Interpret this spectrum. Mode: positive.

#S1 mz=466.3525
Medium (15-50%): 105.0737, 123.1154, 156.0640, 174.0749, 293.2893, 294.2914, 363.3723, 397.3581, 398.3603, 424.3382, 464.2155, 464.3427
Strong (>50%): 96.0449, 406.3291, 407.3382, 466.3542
Ion formula probably C27H48NO5+. Retention time: 581 s.

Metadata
Organism or sample type: Cyanobacteria
Mass spectrometer: maXis
Title: Cyanobacteria Plate 32 33 34
